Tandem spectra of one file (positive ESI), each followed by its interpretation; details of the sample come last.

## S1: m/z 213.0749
main peaks (20-100%)	70.0658 [C4H8N+]	110.0716 [C5H8N3+]	80.0501 [C5H6N+]	116.0709 [C5H10NO2+ (CH4KN3 lost)]
other peaks (0-20%)	136.0483	90.0555 [C3H8NO2+]	72.0815 [C4H10N+]	156.0768 [C6H10N3O2+ (H4KN lost)]	154.0586	84.0814 [C5H10N+]	86.0970 [C5H12N+]	125.0001 [C4H6KO2+ (C2H8N4 lost)]	74.0066	129.1025 [C6H13N2O+ (HKN2O lost)]	96.9223	84.0450 [C4H6NO+]	176.0403	120.0115
What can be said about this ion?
Tentatively Arginine, NC(N)=NCCCC(N)C(=O)O (C6H14N4O2, [M+K]+). Likely class: Carboxylic acids and derivatives. (p = 0.54). Observed at 0.2 min.
Possible structures for C6H14N4O2 [M+K]+ (probability): Arginine, NC(N)=NCCCC(N)C(=O)O: 0.54; none of these: 0.46

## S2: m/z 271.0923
main peaks (20-100%)	139.0502 [C6H7N2O2+]
other peaks (0-20%)	140.0343 [C6H6NO3+]	84.0814 [C5H10N+]	152.0706 [C8H10NO2+]	140.0535	157.9900	70.0658 [C4H8N+]	203.9953	115.0393	133.0496	85.0290	173.1285	175.1192	137.0459	271.0921 [precursor]	176.0946	97.0289	57.0343
Identity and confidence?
Likely formula C11H14N2O6 ([M+H]+, ion C11H15N2O6+). (p = 0.81). Observed at 0.4 min.
Possible structures for C11H14N2O6 [M+H]+ (probability): 1 Beta-ribofuranosylpyridin-4-one 3-carboxamide, NC(=O)c1cn(C2OC(CO)C(O)C2O)ccc1=O: 0.13; none of these: 0.87

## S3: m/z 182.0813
main peaks (20-100%)	136.0758 [C8H10NO+ tyrosine immonium]	86.0970	125.0000	165.0547 [C9H9O3+ (NH3 lost)]	123.0443 [C7H7O2+ (C2H5NO lost)]	113.9640	119.0494 [C8H7O+ (CH5NO2 lost)]	147.0441 [C9H7O2+ (H2O + NH3 lost)]
other peaks (0-20%)	60.0816	137.0791	141.9586	91.0547 [C7H7+ benzyl/tropylium]	131.9745	166.0580	182.0813 [precursor]	159.9692	124.0476	72.9378
What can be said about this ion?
Likely Tyrosine, NC(Cc1ccc(O)cc1)C(=O)O (C9H11NO3, [M+H]+). Likely class: Carboxylic acids and derivatives. (p = 0.89). Observed at 0.4 min.
Possible structures for C9H11NO3 [M+H]+ (probability): Tyrosine, NC(Cc1ccc(O)cc1)C(=O)O: 0.89; none of these: 0.11

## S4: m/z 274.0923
main peaks (20-100%)	130.0500 [C5H8NO3+]	147.0765	121.0286 [C7H5O2+]	84.0450 [C4H6NO+]	122.0603 [C7H8NO+]	220.0369 [C11H8O5+•]	113.0002	167.0338 [C8H7O4+]
other peaks (0-20%)	197.0446 [C9H9O5+ (C2H7NO2 lost)]	102.0555 [C4H8NO2+]	133.9662	142.0265 [C6H6O4+•]	177.9924	151.9766	101.0714	274.0919 [precursor]	60.0452 [C2H6NO+]	179.0342 [C9H7O4+ (C2H9NO3 lost)]
Best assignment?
Ion formula probably C11H16NO7+. (p = 0.89). Observed at 0.3 min.
Possible structures (probability): N-acetylneuraminate, CC(=O)NC1C(O)CC(O)(C(=O)O)OC1C(O)C(O)CO as [M+H-2H2O]+: 0.30; 5-N-Acetyl-2-deoxy-2,3-didehydro-neuraminic acid, CC(=O)NC1C(O)C=C(C(=O)O)OC1C(O)C(O)CO as [M+H-H2O]+: 0.11; CC1=NC2C(C=C(C(=O)O)OC2C(O)C(O)CO)O1 as [M+H]+: 0.03; none of these: 0.56

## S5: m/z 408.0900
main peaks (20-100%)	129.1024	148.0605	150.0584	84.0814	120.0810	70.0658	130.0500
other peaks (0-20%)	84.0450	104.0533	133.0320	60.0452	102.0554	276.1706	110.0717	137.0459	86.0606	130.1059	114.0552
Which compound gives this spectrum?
Small ions: 137.0459 C5H5N4O+, 130.0500 C5H8NO3+, 129.1024 C6H13N2O+, 120.0810 C8H10N+, 114.0552 C5H8NO2+, 110.0717 C5H8N3+, 102.0554 C4H8NO2+, 86.0606 C4H8NO+, 84.0814 C5H10N+, 84.0450 C4H6NO+. Observed at 0.3 min.

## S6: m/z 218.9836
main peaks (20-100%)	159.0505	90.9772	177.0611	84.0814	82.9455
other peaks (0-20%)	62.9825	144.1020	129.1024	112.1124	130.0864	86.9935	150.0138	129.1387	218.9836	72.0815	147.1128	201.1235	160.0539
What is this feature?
No annotation. Observed at 0.2 min.

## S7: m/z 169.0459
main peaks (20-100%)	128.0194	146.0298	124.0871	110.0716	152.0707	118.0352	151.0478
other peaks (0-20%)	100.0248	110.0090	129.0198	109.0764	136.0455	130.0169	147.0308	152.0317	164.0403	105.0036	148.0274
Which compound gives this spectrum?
Probably not a sample metabolite as such: magnesium adduct ion, MgC5H9N2O3+. This scan alone may not settle the call. (p = 0.91). Observed at 0.2 min.

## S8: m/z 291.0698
main peaks (20-100%)	159.0278 [C5H4N4NaO+]
other peaks (0-20%)	72.0815 [C4H10N+]	58.0660 [C3H8N+]	291.0698 [precursor]	86.0970	160.0311	70.0658 [C4H8N+]	74.0607 [C3H8NO+]	191.1028	173.1286	268.8912	116.0708 [C5H10NO2+]	88.0398 [C3H6NO2+]	161.0921	128.1071	201.1234	84.0451	130.0500
Which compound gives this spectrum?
Tentatively Inosine, O=c1nc[nH]c2c1ncn2C1OC(CO)C(O)C1O (C10H12N4O5, [M+Na]+). (p = 0.50). Observed at 0.4 min.
Possible structures for C10H12N4O5 [M+Na]+ (probability): Inosine, O=c1nc[nH]c2c1ncn2C1OC(CO)C(O)C1O: 0.50; none of these: 0.50

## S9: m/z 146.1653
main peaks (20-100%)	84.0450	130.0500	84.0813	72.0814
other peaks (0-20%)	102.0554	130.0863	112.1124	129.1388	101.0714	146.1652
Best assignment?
Composition C7H20N3+; not identified further. Some main peaks are unassigned, so the spectrum may be mixed. Observed at 0.2 min.

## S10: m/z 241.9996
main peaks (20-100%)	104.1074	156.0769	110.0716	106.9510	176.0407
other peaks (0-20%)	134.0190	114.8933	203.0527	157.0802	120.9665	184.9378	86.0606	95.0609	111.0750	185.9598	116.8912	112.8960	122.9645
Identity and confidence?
Reads as inorganic or metal-containing ion. This scan alone may not settle the call. (p = 0.78). Observed at 0.2 min.

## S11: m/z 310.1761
main peaks (20-100%)	213.1234 [C10H17N2O3+ (C5H7NO lost)]	70.0658 [C4H8N+]	310.1760 [precursor]	126.0552 [C6H8NO2+]	98.0605 [C5H8NO+]	116.0709 [C5H10NO2+]
other peaks (0-20%)	195.1129 [C10H15N2O2+]	214.1270	167.1179 [C9H15N2O+]	274.0919	71.0692	292.0486	121.0287	78.0180	130.0500	188.0011	167.0340	292.1022
Identity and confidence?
[M+H]+ of C15H23N3O4; probably Pro-Pro-Pro, O=C(O)C1CCCN1C(=O)C1CCCN1C(=O)C1CCCN1 or a near isomer. Likely class: Polypeptides. (p = 0.78). Observed at 0.4 min.
Possible structures for C15H23N3O4 [M+H]+ (probability): Pro-Pro-Pro, O=C(O)C1CCCN1C(=O)C1CCCN1C(=O)C1CCCN1: 0.78; none of these: 0.22

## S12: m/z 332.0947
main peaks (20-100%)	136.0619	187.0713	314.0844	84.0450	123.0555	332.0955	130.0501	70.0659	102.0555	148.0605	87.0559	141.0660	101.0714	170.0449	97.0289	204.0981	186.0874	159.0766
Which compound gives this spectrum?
Composition C11H19NNaO9+; not identified further. Observed at 0.3 min.

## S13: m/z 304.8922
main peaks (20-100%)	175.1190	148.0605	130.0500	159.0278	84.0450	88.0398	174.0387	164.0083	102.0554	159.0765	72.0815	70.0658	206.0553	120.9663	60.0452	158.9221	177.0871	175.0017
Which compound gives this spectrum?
Reads as inorganic or metal-containing ion. This scan alone may not settle the call. (p = 0.78). Observed at 0.3 min.

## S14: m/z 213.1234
main peaks (20-100%)	70.0658 [C4H8N+]	213.1234 [precursor]	116.0709 [C5H10NO2+ (C5H7NO lost)]
other peaks (0-20%)	71.0692	72.0815	74.0066
Identity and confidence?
Tentatively Pro-Pro, O=C(O)C1CCCN1C(=O)C1CCCN1 or a related isomer (C10H16N2O3, [M+H]+). Likely class: Carboxylic acids and derivatives. (p = 0.59). Observed at 0.3 min.
Possible structures for C10H16N2O3 [M+H]+ (probability): Pro-Pro, O=C(O)C1CCCN1C(=O)C1CCCN1: 0.59; none of these: 0.41

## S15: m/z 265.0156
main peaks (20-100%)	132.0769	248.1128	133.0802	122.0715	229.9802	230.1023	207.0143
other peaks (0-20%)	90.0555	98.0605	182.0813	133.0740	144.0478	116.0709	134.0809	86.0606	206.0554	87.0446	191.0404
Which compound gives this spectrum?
Precursor loses H2O + NH3 to 229.9802. Observed at 0.2 min.

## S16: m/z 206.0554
main peaks (20-100%)	146.9818 [C2H5NaO4P+ (C3H9N lost)]	206.0554 [precursor]	86.0970 [C5H12N+]
other peaks (0-20%)	109.0287	84.0450 [C4H6NO+]	148.0428	130.0501	162.0584	88.0399	81.0341 [C5H5O+]	124.0396	115.0392	85.0290	104.0711	90.0555	160.0970	170.0449	102.0555
What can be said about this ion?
Tentatively Phosphocholine, C[N+](C)(C)CCOP(=O)([O-])O (C5H14NO4P, [M+Na]+). (p = 0.58). Observed at 0.3 min.
Possible structures for C5H14NO4P [M+Na]+ (probability): Phosphocholine, C[N+](C)(C)CCOP(=O)([O-])O: 0.58; none of these: 0.42

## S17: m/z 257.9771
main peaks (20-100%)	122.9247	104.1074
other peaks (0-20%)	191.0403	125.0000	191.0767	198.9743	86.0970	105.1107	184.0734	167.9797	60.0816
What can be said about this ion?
Reads as inorganic or metal-containing ion. This scan alone may not settle the call. (p = 0.78). Observed at 0.2 min.

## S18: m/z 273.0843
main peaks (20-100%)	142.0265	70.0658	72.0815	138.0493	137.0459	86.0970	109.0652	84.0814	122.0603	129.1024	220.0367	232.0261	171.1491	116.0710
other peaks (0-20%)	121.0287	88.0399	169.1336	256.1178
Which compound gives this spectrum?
Ion formula probably C10H9N8O2+. This spectrum alone may not be enough to confirm it. Observed at 0.4 min.

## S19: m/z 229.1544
main peaks (20-100%)	229.1547 [precursor]
other peaks (0-20%)	142.0863 [C7H12NO2+ (C4H9NO lost)]	70.0658 [C4H8N+]	128.9509	113.9640	161.9611	60.0816 [C3H10N+]	86.0970 [C5H12N+]	96.0449 [C5H6NO+]	84.0814 [C5H10N+]	98.0605 [C5H8NO+]	84.0449 [C4H6NO+]	146.9612	124.0758 [C7H10NO+]	116.0709 [C5H10NO2+]	72.0814 [C4H10N+]	86.0606 [C4H8NO+]	194.0813
Which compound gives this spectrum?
Likely formula C11H20N2O3 ([M+H]+, ion C11H21N2O3+). (p = 0.77). Observed at 0.3 min.

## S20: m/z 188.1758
main peaks (20-100%)	72.0815 [C4H10N+]	100.0761 [C5H10NO+ (C4H12N2 lost)]	171.1493 [C9H19N2O+ (NH3 lost)]	188.1758 [precursor]	84.0814 [C5H10N+]	130.0864
other peaks (0-20%)	70.0659 [C4H8N+]	114.0917 [C6H12NO+ (C3H10N2 lost)]	147.0252	117.1025 [C5H13N2O+ (C4H9N lost)]	60.0816 [C3H10N+]	58.0660 [C3H8N+]	172.1524	116.0709	60.0564	112.1124 [C7H14N+ (C2H8N2O lost)]	112.8961	74.0720
What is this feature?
Likely N1-Acetylspermidine, CC(=O)NCCCNCCCCN (C9H21N3O, [M+H]+). Likely class: Carboximidic acids and derivatives. (p = 0.78). Observed at 0.2 min.
Possible structures for C9H21N3O [M+H]+ (probability): N1-Acetylspermidine, CC(=O)NCCCNCCCCN: 0.78; N8-Acetylspermidine, CC(=O)NCCCCNCCCN: 0.03; none of these: 0.19

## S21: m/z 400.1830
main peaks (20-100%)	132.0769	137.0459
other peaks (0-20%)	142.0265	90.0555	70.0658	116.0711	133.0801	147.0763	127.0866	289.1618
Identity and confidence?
Small ions: 137.0459 C5H5N4O+, 90.0555 C3H8NO2+, 70.0658 C4H8N+. Tentative formulas, best first: C16H26N5O7+ (84% of fragment height). Observed at 0.4 min.

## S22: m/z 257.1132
main peaks (20-100%)	104.1074 [C5H14NO+]	257.1132 [precursor]
other peaks (0-20%)	127.0504 [C5H7N2O2+]	125.0712 [C6H9N2O+]	125.0000	86.0970 [C5H12N+]	240.0869 [C11H14NO5+ (NH3 lost)]	184.0733	70.0659 [C4H8N+]	108.0448 [C6H6NO+]	105.1108	60.0816	84.0813	84.0450
Best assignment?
Tentatively 1-(beta-Ribofuranosyl)-1,4-dihydronicotinamide, NC(=O)C1=CN(C2OC(CO)C(O)C2O)C=CC1 (C11H16N2O5, [M+H]+). (p = 0.62). Observed at 0.4 min.
Possible structures for C11H16N2O5 [M+H]+ (probability): 1-(beta-Ribofuranosyl)-1,4-dihydronicotinamide, NC(=O)C1=CN(C2OC(CO)C(O)C2O)C=CC1: 0.62; none of these: 0.38

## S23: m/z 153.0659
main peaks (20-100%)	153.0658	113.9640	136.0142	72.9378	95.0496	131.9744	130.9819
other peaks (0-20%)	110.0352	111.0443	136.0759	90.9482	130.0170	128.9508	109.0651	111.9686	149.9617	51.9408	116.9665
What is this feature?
Likely formula C7H8N2O2 ([M+H]+, ion C7H9N2O2+). Observed at 0.4 min.

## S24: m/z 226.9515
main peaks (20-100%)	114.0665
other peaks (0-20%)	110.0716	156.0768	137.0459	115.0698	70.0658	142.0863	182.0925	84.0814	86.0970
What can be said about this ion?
Reads as inorganic or metal-containing ion. This scan alone may not settle the call. (p = 0.74). Observed at 0.3 min.

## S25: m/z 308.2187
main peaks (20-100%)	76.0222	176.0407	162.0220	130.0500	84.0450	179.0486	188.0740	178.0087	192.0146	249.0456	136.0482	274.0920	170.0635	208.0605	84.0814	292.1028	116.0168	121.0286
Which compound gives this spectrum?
Ion formula probably C13H30N3O5+. This spectrum alone may not be enough to confirm it. Some main peaks are unassigned, so the spectrum may be mixed. Observed at 0.2 min.

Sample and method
Organism: Homo sapiens
Mass spectrometer: Q Exactive
Study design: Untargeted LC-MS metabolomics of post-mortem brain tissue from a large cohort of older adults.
Sample: material: brain tissue
Dataset: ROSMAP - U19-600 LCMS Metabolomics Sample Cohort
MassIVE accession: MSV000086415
